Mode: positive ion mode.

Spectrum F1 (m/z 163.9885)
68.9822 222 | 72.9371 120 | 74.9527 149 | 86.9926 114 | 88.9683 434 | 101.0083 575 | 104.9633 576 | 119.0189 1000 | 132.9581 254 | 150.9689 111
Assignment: Reads as inorganic or metal-containing ion. Confidence 0.80. RT = 14.1 min

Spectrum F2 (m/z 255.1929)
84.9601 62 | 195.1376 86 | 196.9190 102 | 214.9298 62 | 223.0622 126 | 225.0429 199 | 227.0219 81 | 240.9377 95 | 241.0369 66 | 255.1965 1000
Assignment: Unknown. RT = 14.1 min

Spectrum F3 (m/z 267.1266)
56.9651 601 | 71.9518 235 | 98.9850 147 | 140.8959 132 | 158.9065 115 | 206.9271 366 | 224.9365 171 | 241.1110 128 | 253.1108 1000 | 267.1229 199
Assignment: Reads as calcium adduct ion (CaC13H23O3+). Confidence 0.60. RT = 14.1 min

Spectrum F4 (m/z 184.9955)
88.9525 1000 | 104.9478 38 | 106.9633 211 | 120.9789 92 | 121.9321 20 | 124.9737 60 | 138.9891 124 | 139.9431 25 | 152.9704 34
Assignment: Reads as inorganic or metal-containing ion. Confidence 0.80. RT = 14.0 min

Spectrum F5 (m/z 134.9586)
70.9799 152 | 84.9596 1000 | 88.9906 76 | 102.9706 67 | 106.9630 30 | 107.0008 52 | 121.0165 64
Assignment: Reads as inorganic or metal-containing ion. Confidence 0.80. RT = 14.1 min

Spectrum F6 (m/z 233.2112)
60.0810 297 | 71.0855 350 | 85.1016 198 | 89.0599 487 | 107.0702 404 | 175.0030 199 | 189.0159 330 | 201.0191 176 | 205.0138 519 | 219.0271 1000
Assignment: Tentative composition C13H29O3+. RT = 14.2 min

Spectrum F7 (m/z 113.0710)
68.0493 13 [C4H6N+ loss of CH3NO] | 69.0447 292 [C3H5N2+ loss of C2H4O] | 69.0698 23 | 70.0295 13 [C3H4NO+ loss of C2H5N] | 79.0541 50 | 81.0453 14 [C4H5N2+ loss of CH4O] | 82.0290 16 [C4H4NO+ loss of CH5N] | 86.0616 13 | 96.0809 34 | 113.0710 1000 [C5H9N2O+ (precursor)]
Assignment: [M+H]+ of C5H8N2O; best candidate, uncertain: OCCn1ccnc1. Confidence 0.59. RT = 14.1 min.
Candidates for C5H8N2O [M+H]+, with the chance of each: OCCn1ccnc1: 0.59; something else: 0.41

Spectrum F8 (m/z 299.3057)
84.9594 22 | 282.2788 1000 [C18H36NO+ loss of NH3] | 283.2824 67 | 285.0269 39 | 299.3057 110 [C18H39N2O+ (precursor)]
Assignment: [M+H]+ of C18H38N2O; a weak lead is N-(2-aminoethyl)hexadecanamide, CCCCCCCCCCCCCCCC(=O)NCCN or something close to it. Confidence 0.58. RT = 14.3 min.
Candidates for C18H38N2O [M+H]+, with the chance of each: N-(2-aminoethyl)hexadecanamide, CCCCCCCCCCCCCCCC(=O)NCCN: 0.58; something else: 0.42

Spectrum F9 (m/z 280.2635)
69.0700 373 [C5H9+] | 81.0698 547 [C6H9+] | 83.0854 411 [C6H11+] | 95.0854 724 [C7H11+] | 109.1010 524 [C8H13+] | 149.0233 390 | 150.0264 347 | 245.2262 764 [C18H29+ loss of H2O + NH3] | 263.2368 874 [C18H31O+ loss of NH3] | 280.2631 1000 [C18H34NO+ (precursor)]
Assignment: Tentatively the lipid FA 18:2 amide (C18H33NO, [M+H]+). Confidence 0.65. RT = 14.3 min

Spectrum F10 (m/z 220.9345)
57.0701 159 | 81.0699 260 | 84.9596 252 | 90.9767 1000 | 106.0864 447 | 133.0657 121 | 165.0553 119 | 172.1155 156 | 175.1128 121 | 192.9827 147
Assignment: Unassigned. RT = 14.1 min

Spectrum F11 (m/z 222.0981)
55.0547 40 [C4H7+] | 57.0701 255 [C4H9+] | 59.9905 112 [CH2NS+] | 89.0418 40 | 116.0528 710 [C5H10NS+] | 128.1431 44 [C8H18N+ loss of CH2OS2] | 172.1153 1000 [C9H18NS+ loss of H2OS] | 173.1189 30 | 204.0880 96 [C9H18NS2+ loss of H2O] | 222.0976 292 [C9H20NOS2+ (precursor)]
Assignment: [M+H]+ of C9H19NOS2; best candidate, uncertain: hydroxy N,N-dibutylcarbamodithioate, CCCCN(CCCC)C(=S)SO. Class: Organonitrogen compounds. Confidence 0.60. RT = 14.0 min.
Candidates for C9H19NOS2 [M+H]+, with the chance of each: hydroxy N,N-dibutylcarbamodithioate, CCCCN(CCCC)C(=S)SO: 0.60; something else: 0.40

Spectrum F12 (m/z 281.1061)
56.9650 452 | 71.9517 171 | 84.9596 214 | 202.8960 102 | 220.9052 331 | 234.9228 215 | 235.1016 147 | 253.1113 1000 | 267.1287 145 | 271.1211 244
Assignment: Mass differences fit CO to 253.1113, CH2O2 to 235.1016. RT = 14.1 min

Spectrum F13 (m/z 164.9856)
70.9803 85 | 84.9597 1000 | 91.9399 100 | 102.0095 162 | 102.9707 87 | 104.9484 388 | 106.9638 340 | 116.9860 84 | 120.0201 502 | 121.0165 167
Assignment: Reads as inorganic or metal-containing ion. Confidence 0.80. RT = 14.0 min

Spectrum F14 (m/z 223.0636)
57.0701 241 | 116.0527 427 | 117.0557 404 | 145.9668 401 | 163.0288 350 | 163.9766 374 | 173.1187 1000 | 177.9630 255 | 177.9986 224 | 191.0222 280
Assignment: Unknown. RT = 14.1 min

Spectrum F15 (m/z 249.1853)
57.0701 46 [C4H9+] | 137.0598 54 [C8H9O2+] | 174.9012 30 | 192.9111 32 | 193.1221 364 [C12H17O2+ loss of C4H8] | 202.8952 39 | 203.0238 26 | 220.9061 132 | 234.9234 29 | 249.1852 1000 [C16H25O2+ (precursor)]
Assignment: [M+H]+ of C16H24O2; best candidate, uncertain: 3',5'-Bis(tert-butyl)-4'-hydroxyacetophenone, CC(=O)c1cc(C(C)(C)C)c(O)c(C(C)(C)C)c1. Confidence 0.70. RT = 14.0 min.
Candidates for C16H24O2 [M+H]+, with the chance of each: 3',5'-Bis(tert-butyl)-4'-hydroxyacetophenone, CC(=O)c1cc(C(C)(C)C)c(O)c(C(C)(C)C)c1: 0.70; something else: 0.30

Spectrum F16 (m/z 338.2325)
60.0810 1000 [C3H10N+] | 116.0512 26 | 204.0849 33 | 219.8626 35 | 253.0661 26 | 279.0909 40 | 291.9356 21 | 293.0263 35 | 307.0451 24 | 338.2308 105 [C19H32NO4+ (precursor)]
Assignment: The ion is C19H32NO4+. A better scan would help confirm this. Confidence 0.91. RT = 14.3 min

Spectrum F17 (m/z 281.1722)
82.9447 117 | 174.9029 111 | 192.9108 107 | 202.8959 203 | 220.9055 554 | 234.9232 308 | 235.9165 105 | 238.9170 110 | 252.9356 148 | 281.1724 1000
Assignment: The ion is C14H26NaO4+. Another ion of the same compound would help confirm this. RT = 14.0 min

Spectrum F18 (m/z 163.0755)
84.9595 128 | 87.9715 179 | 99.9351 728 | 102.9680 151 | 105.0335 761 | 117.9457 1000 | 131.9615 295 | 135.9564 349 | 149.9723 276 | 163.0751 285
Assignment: Reads as inorganic or metal-containing ion. Confidence 0.80. RT = 14.2 min

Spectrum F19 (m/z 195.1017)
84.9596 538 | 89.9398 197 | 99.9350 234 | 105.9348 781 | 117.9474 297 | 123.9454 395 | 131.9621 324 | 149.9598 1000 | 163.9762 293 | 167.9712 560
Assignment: Reads as inorganic or metal-containing ion. Confidence 0.80. RT = 14.2 min

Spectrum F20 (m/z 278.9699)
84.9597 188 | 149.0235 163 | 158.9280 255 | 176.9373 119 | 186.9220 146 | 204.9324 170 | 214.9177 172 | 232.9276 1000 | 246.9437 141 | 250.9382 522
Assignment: Reads as inorganic or metal-containing ion. Confidence 0.80. RT = 14.0 min

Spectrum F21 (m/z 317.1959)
55.0546 37 | 83.0492 66 [C5H7O+] | 89.0601 45 [C4H9O2+] | 111.0447 91 [C6H7O2+] | 127.0754 46 [C7H11O2+] | 155.0702 1000 [C8H11O3+] | 156.0741 42 | 173.0805 99 [C8H13O4+] | 242.9290 51 | 261.1333 138 [C12H21O6+ loss of C4H8]
Assignment: Tentative composition C16H29O6+. Confidence 0.81. RT = 14.2 min.
Candidates for C16H30O7 [M+H-H2O]+, with the chance of each: 6-[2-[2-(2-butoxyethoxy)ethoxy]ethoxy]-6-oxohexanoic acid, CCCCOCCOCCOCCOC(=O)CCCCC(=O)O: 0.18; CCCCOCCOCCOC(=O)CCCCC(=O)OCCO (in silico): 0.06; something else: 0.76

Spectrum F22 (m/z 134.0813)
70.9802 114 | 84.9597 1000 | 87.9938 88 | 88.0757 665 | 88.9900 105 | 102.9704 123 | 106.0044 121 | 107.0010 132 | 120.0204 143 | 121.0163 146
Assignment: Likely formula C5H11NO3 ([M+H]+, ion C5H12NO3+). Some main peaks are unassigned, so the spectrum may be mixed. RT = 14.3 min

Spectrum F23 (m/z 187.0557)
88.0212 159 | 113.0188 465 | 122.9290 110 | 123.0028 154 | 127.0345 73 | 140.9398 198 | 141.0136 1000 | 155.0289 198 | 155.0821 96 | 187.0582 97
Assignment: Mass differences fit CH4O to 155.0289, C2H6O to 141.0136. RT = 14.3 min

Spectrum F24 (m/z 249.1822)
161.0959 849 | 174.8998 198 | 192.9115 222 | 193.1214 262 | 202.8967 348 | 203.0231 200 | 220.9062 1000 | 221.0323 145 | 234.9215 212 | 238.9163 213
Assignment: No confident match or formula. RT = 14.1 min

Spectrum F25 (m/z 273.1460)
81.0310 68 [C3H6NaO+] | 84.9597 61 | 139.1354 321 | 140.1444 58 | 182.9413 59 | 185.0572 1000 [C10H10NaO2+ loss of C5H12O] | 203.0671 126 [C10H12NaO3+ loss of C5H10] | 227.9758 65 | 245.9852 50 | 258.9048 60
Assignment: Tentative composition C15H22NaO3+. Confidence 0.51. RT = 14.2 min

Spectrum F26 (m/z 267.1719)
90.9765 65 | 98.9842 1000 [H4O4P+] | 140.8953 66 | 155.0471 124 [C4H12O4P+] | 158.9050 57 | 176.9150 49 | 206.9266 197 | 220.9431 61 | 224.9366 102 | 249.1845 62
Assignment: [M+H]+ of C12H27O4P; best candidate, uncertain: Tributyl phosphate, CCCCOP(=O)(OCCCC)OCCCC. A better scan would help confirm this. Confidence 0.53. RT = 14.3 min.
Candidates for C12H27O4P [M+H]+, with the chance of each: Tributyl phosphate, CCCCOP(=O)(OCCCC)OCCCC: 0.53; Triisobutyl phosphate, CC(C)COP(=O)(OCC(C)C)OCC(C)C: 0.06; something else: 0.41

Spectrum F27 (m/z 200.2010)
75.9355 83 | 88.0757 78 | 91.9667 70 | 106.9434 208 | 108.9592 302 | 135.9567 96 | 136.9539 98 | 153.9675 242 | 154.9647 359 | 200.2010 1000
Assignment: The ion is C12H26NO+. RT = 14.2 min

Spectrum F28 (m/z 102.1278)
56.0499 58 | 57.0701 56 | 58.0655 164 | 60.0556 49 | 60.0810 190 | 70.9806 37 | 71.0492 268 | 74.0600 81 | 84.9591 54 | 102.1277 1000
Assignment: The ion is C6H16N+. RT = 14.1 min

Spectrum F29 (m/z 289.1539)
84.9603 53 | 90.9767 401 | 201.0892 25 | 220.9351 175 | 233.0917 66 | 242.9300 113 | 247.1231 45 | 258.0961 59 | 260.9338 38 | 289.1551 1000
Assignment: The ion is C12H27NaO4P+. Another ion of the same compound would help confirm this. RT = 14.3 min

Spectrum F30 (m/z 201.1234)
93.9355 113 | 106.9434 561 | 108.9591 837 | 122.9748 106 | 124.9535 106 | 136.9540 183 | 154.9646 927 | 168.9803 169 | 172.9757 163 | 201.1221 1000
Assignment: Reads as inorganic or metal-containing ion. Confidence 0.80. RT = 14.2 min

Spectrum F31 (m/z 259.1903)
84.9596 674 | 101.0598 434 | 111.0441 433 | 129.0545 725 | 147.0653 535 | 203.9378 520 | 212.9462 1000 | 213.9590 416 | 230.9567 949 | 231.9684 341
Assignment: Likely formula C14H26O4 ([M+H]+, ion C14H27O4+). Some main peaks are unassigned, so the spectrum may be mixed. RT = 14.0 min

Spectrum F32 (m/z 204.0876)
55.0545 281 [C4H7+] | 57.0701 371 [C4H9+] | 89.0419 212 [C4H9S+] | 116.0528 705 [C5H10NS+ loss of C4H8S] | 128.1433 177 [C8H18N+ loss of CS2] | 148.0790 1000 | 149.0234 341 | 158.9632 176 | 172.1153 285 [C9H18NS+ loss of S] | 204.0885 510 [C9H18NS2+ (precursor)]
Assignment: The ion is C9H18NS2+. Another ion of the same compound would help confirm this. Confidence 0.95. RT = 14.3 min

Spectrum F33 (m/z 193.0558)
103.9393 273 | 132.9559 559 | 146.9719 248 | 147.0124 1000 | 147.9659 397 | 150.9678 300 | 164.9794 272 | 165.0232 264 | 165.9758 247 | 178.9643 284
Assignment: Mass differences fit C2H4 to 165.0232. RT = 14.1 min

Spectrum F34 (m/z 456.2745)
52.0646 35 | 60.0809 1000 [C3H10N+] | 183.8697 42
Assignment: Tentative composition C27H38NO5+. Confidence 0.76. RT = 14.1 min

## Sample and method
Source: Mus musculus
Mass spectrometer: Q Exactive HF
Sample metadata: material: pancreatic islets
Data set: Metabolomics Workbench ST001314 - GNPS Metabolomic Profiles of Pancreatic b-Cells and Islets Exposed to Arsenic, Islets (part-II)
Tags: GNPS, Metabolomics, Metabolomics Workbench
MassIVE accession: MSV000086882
